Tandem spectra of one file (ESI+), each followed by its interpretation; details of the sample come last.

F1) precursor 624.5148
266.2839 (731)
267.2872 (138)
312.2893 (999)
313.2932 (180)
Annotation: Tentative composition C37H70NO6+. It comes off at 11.7 min.
Peaks:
- 312.2893 = C19H38NO2+
- 266.2839 = C18H36N+

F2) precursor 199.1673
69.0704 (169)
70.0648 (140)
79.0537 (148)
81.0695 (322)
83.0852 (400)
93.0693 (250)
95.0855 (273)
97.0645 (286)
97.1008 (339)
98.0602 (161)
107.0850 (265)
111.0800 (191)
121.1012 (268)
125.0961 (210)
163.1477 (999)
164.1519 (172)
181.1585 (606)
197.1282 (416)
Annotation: Losses from the precursor: H2O to 181.1585, 2 H2O to 163.1477. By mass alone: 125.0961 C8H13O+, 111.0800 C7H11O+, 97.1008 C7H13+, 97.0645 C6H9O+, 95.0855 C7H11+, 83.0852 C6H11+, 81.0695 C6H9+. No formula scored well. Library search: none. It comes off at 11.6 min.

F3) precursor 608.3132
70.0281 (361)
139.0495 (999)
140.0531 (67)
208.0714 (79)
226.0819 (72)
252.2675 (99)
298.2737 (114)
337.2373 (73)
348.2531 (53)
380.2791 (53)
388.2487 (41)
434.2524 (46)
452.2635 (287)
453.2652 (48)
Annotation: By mass alone: 139.0495 C6H7N2O2+, 70.0281 C3H4NO+. Tentative formulas, best first: C30H46N3O10+, score 0.15. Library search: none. It comes off at 11.1 min.

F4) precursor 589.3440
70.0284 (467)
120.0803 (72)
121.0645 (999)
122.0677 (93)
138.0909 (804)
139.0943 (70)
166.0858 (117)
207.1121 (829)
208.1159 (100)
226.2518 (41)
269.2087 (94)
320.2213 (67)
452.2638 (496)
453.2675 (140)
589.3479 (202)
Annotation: By mass alone: 138.0909 C8H12NO+, 121.0645 C8H9O+, 120.0803 C8H10N+, 70.0284 C3H4NO+. No formula scored well. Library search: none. It comes off at 11.3 min.

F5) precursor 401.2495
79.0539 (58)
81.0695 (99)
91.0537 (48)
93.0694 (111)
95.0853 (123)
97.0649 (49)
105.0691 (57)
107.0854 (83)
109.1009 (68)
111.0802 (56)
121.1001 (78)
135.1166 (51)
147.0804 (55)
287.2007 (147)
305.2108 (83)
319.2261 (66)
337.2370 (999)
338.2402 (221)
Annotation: Ion C21H37O7+, likely [M+H]+ of C21H36O7; structure open. It comes off at 10.4 min.
Peaks:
- 337.2370 = C20H33O4+
- 319.2261 = C20H31O3+
- 305.2108 = C19H29O3+
- 287.2007 = C19H27O2+
- 147.0804 = C10H11O+
- 135.1166 = C10H15+
- 121.1001 = C9H13+
- 111.0802 = C7H11O+
- 109.1009 = C8H13+
- 107.0854 = C8H11+
- 105.0691 = C8H9+
- 97.0649 = C6H9O+
- 95.0853 = C7H11+
- 93.0694 = C7H9+
- 91.0537 = C7H7+
- 81.0695 = C6H9+
- 79.0539 = C6H7+

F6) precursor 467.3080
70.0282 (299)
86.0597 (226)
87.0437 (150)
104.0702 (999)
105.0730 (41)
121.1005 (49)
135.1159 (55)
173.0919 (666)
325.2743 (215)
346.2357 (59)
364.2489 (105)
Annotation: Tentative formulas, best first: C25H43N2O6+, score 0.74. Assuming C25H43N2O6+: main product ions: 364.2489 C21H34NO4+, 346.2357 C21H32NO3+, 325.2743 C20H37O3+, 173.0919 C7H13N2O3+, 135.1159 C10H15+, 121.1005 C9H13+, 104.0702 C4H10NO2+, 87.0437 C4H7O2+, 86.0597 C4H8NO+, 70.0282 C3H4NO+. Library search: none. It comes off at 11.4 min.

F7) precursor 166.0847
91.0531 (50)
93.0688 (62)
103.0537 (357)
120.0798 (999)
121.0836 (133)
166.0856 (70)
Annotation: Tentatively Phenylalanine, NC(Cc1ccccc1)C(=O)O (C9H11NO2, [M+H]+). It comes off at 11.3 min.
Peaks:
- 166.0856 = C9H12NO2+ precursor
- 120.0798 = C8H10N+
- 103.0537 = C8H7+
- 93.0688 = C7H9+
- 91.0531 = C7H7+
Chance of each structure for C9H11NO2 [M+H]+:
- Phenylalanine, NC(Cc1ccccc1)C(=O)O, p=50%
- something else, p=50%

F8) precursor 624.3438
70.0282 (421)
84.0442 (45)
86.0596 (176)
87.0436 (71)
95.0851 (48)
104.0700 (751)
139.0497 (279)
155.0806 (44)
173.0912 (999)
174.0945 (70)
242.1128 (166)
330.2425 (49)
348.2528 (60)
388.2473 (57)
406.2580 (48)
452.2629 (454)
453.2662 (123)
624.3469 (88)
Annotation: By mass alone: 173.0912 C7H13N2O3+, 139.0497 C6H7N2O2+, 104.0700 C4H10NO2+, 87.0436 C4H7O2+, 86.0596 C4H8NO+, 70.0282 C3H4NO+. Tentative formulas, best first: C31H50N3O10+, score 0.29. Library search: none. It comes off at 10.9 min.

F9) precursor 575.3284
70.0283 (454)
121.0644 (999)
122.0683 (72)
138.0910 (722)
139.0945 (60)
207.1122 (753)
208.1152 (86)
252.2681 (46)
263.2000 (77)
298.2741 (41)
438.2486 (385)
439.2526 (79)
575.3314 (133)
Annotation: By mass alone: 138.0910 C8H12NO+, 121.0644 C8H9O+, 70.0283 C3H4NO+. No formula scored well. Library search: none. It comes off at 11.0 min.

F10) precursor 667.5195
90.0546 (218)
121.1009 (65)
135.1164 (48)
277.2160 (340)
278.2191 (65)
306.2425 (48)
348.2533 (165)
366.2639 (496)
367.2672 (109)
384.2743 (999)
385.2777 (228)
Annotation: Tentative formulas, best first: C38H71N2O7+, score 0.54. Assuming C38H71N2O7+: peaks explained: 384.2743 C21H38NO5+, 366.2639 C21H36NO4+, 348.2533 C21H34NO3+, 306.2425 C19H32NO2+, 277.2160 C18H29O2+, 135.1164 C10H15+, 121.1009 C9H13+, 90.0546 C3H8NO2+. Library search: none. It comes off at 10.4 min.

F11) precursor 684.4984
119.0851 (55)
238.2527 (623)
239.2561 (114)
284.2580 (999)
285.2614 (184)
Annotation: Tentative formulas, best first: C38H70NO9+, score 0.70. Top candidate: [M+H]+ of C38H69NO9. Assuming C38H70NO9+: fragments: 284.2580 C17H34NO2+, 238.2527 C16H32N+, 119.0851 C9H11+. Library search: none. It comes off at 10.4 min.

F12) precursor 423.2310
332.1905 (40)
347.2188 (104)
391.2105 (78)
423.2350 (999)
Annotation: The ion is C21H36NaO7+. This scan alone may not settle the call. It comes off at 10.4 min.

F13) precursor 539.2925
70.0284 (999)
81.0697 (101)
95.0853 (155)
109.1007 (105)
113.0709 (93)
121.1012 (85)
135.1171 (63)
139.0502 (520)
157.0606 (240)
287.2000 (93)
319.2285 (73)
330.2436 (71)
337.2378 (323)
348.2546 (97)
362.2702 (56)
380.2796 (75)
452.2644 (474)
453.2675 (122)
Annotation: Tentative composition C27H43N2O9+. It comes off at 11.2 min.
Peaks:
- 452.2644 = C24H38NO7+
- 380.2796 = C22H38NO4+
- 337.2378 = C20H33O4+
- 287.2000 = C19H27O2+
- 157.0606 = C6H9N2O3+
- 139.0502 = C6H7N2O2+
- 135.1171 = C10H15+
- 121.1012 = C9H13+
- 113.0709 = C5H9N2O+
- 109.1007 = C8H13+
- 95.0853 = C7H11+
- 81.0697 = C6H9+
- 70.0284 = C3H4NO+

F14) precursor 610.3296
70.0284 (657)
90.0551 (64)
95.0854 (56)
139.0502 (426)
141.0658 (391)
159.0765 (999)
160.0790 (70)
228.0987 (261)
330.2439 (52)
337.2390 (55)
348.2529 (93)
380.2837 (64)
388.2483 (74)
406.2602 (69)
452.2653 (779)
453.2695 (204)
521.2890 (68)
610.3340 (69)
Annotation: By mass alone: 159.0765 C6H11N2O3+, 141.0658 C6H9N2O2+, 139.0502 C6H7N2O2+, 95.0854 C7H11+, 90.0551 C3H8NO2+, 70.0284 C3H4NO+. No formula scored well. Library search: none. It comes off at 10.7 min.

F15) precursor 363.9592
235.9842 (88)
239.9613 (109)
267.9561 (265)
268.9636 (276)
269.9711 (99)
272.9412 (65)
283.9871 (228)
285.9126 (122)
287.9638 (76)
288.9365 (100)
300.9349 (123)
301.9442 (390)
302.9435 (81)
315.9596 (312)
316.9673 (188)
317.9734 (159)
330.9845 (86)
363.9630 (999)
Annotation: Likely inorganic or metal-containing ion. It comes off at 11.1 min.

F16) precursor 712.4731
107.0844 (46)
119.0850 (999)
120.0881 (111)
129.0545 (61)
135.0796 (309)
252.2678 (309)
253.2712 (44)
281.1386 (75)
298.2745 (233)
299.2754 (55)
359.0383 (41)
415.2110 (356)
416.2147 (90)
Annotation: By mass alone: 129.0545 C6H9O3+, 119.0850 C9H11+. No formula scored well. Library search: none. It comes off at 11.0 min.

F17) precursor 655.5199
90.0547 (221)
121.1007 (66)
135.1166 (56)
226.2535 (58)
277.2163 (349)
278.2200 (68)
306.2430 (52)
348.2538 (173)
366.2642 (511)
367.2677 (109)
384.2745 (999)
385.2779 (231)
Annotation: Tentative formulas, best first: C37H71N2O7+, score 0.61. Assuming C37H71N2O7+: fragments: 384.2745 C21H38NO5+, 366.2642 C21H36NO4+, 348.2538 C21H34NO3+, 306.2430 C19H32NO2+, 277.2163 C18H29O2+, 135.1166 C10H15+, 121.1007 C9H13+, 90.0547 C3H8NO2+. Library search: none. It comes off at 10.4 min.

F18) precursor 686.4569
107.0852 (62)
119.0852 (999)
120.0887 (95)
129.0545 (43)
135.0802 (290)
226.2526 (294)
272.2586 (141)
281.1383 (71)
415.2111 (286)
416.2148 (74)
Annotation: By mass alone: 135.0802 C9H11O+, 119.0852 C9H11+, 107.0852 C8H11+. No formula scored well. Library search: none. It comes off at 10.5 min.

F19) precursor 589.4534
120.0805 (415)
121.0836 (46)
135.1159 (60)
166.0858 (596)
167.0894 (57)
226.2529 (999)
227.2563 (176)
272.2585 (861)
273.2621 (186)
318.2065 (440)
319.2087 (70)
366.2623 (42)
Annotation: Ion C35H61N2O5+, likely [M+H]+ of C35H60N2O5; structure open. It comes off at 10.6 min.
Peaks:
- 366.2623 = C21H36NO4+
- 318.2065 = C19H28NO3+
- 272.2585 = C16H34NO2+
- 226.2529 = C15H32N+
- 166.0858 = C9H12NO2+
- 135.1159 = C10H15+
- 120.0805 = C8H10N+

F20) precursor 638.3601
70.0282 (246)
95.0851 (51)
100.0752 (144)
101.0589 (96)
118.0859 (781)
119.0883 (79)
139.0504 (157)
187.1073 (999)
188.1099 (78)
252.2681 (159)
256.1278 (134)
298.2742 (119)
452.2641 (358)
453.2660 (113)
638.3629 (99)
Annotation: By mass alone: 139.0504 C6H7N2O2+, 118.0859 C5H12NO2+, 95.0851 C7H11+, 70.0282 C3H4NO+. No formula scored well. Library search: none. It comes off at 11.1 min.

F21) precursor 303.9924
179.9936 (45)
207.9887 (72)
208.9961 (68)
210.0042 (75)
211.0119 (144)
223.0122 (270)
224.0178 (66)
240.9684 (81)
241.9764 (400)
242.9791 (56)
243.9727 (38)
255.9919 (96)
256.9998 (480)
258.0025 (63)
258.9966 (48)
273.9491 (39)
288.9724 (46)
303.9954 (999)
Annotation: Losses from the precursor: CH4S to 255.9919. No formula scored well. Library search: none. It comes off at 10.8 min.

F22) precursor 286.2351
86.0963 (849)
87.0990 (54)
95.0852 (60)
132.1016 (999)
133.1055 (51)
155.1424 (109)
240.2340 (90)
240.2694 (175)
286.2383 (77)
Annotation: Tentatively 2-(decanoylamino)hexanoic acid, CCCCCCCCCC(=O)NC(CCCC)C(=O)O or a related isomer (C16H31NO3, [M+H]+). It comes off at 11.1 min.
Peaks:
- 286.2383 = C16H32NO3+ precursor
- 155.1424 = C10H19O+
- 132.1016 = C6H14NO2+
- 95.0852 = C7H11+
- 86.0963 = C5H12N+
Chance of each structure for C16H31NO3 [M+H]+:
- Leu-C10:0, CCCCCCCCCC(=O)NC(CC(C)C)C(=O)O, p=30%
- 2-(decanoylamino)hexanoic acid, CCCCCCCCCC(=O)NC(CCCC)C(=O)O, p=4%
- 2-(decanoylamino)-3-methylpentanoic acid, CCCCCCCCCC(=O)NC(C(=O)O)C(C)CC (in silico), p=3%
- something else, p=63%

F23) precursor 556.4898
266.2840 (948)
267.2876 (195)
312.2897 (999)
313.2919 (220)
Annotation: Ion C33H66NO5+, likely [M+H]+ of C33H65NO5; structure open. It comes off at 11.7 min.
Peaks:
- 312.2897 = C19H38NO2+
- 266.2840 = C18H36N+

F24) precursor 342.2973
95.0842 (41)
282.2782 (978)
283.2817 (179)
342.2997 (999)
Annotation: Ion C20H40NO3+, likely [M+H]+ of C20H39NO3; structure open. It comes off at 10.9 min.
Peaks:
- 342.2997 = C20H40NO3+ precursor
- 282.2782 = C18H36NO+

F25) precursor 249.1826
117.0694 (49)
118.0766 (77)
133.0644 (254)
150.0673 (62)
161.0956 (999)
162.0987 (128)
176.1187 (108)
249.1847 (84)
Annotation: Ion C16H25O2+, likely [M+H]+ of C16H24O2; structure open. Likely class: Organooxygen compounds. It comes off at 11.3 min.
Peaks:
- 249.1847 = C16H25O2+ precursor
- 176.1187 = C12H16O+•
- 161.0956 = C11H13O+
- 133.0644 = C9H9O+
- 117.0694 = C9H9+

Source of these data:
Organism: Burkholderia
Acquired on: impact
This injection: genotype: wild type; extract: ethyl acetate; medium: LB; strain: Burkholderia cenocepacia J2315; time: 48 h
Dataset: Burkholderia trimethoprim LB
Keywords: Burkholderia, Trimethoprim
